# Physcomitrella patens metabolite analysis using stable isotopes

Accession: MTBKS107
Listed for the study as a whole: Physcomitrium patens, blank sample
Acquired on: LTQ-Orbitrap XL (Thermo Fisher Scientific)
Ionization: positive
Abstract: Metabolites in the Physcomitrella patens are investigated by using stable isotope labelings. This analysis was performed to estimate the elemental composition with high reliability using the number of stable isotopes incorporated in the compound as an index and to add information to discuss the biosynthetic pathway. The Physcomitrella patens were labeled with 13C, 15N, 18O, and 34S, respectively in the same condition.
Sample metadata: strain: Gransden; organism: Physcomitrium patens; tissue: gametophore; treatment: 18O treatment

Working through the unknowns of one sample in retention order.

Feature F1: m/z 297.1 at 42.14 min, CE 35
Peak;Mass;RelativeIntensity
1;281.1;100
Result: Reads as siloxane background ion. This scan alone may not settle the call.

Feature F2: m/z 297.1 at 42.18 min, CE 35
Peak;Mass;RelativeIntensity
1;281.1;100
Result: Reads as siloxane background ion. This scan alone may not settle the call.

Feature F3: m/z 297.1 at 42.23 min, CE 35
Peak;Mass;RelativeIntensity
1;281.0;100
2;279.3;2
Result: Reads as siloxane background ion. This scan alone may not settle the call.

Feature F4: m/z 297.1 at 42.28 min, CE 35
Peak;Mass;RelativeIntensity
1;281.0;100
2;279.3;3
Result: Reads as siloxane background ion. This scan alone may not settle the call.

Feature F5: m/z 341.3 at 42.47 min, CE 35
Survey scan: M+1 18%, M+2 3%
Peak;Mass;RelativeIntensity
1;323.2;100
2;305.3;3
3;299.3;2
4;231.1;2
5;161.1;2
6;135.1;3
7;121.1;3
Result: Best ion formula, uncertain: C20H37O2S+. This scan alone may not settle the call.

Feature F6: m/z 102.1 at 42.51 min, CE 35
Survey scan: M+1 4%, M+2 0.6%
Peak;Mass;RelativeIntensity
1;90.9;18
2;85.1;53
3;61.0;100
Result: The ion is C5H12NO+. This scan alone may not settle the call.

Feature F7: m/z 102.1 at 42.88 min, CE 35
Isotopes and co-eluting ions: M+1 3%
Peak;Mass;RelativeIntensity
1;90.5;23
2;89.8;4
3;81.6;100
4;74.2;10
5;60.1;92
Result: Best ion formula, uncertain: C5H12NO+. This scan alone may not settle the call.

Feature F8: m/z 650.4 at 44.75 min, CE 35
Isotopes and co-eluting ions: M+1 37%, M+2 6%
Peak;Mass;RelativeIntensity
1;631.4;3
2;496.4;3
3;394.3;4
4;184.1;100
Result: Best ion formula, uncertain: C33H65NO9P+.

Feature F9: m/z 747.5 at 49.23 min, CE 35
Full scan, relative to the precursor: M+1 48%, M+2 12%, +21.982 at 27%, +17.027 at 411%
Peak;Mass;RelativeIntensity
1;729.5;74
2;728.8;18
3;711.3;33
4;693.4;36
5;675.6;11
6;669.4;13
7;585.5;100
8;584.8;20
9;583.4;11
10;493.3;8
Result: Best ion formula, uncertain: C43H71O10+. This scan alone may not settle the call.

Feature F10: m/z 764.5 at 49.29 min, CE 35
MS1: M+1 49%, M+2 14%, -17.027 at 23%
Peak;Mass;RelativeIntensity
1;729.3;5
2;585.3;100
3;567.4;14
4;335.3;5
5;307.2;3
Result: Best ion formula, uncertain: C43H74NO10+. Another ion of the same compound would help confirm this.

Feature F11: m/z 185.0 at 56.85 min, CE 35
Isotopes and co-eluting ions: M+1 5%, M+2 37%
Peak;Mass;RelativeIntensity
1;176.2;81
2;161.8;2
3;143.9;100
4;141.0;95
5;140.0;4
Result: Reads as inorganic or metal-containing ion.

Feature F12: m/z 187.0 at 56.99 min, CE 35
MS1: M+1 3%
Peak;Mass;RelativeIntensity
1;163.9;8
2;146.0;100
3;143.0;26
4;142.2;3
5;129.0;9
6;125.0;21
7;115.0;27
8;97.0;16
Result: Reads as inorganic or metal-containing ion. This scan alone may not settle the call.
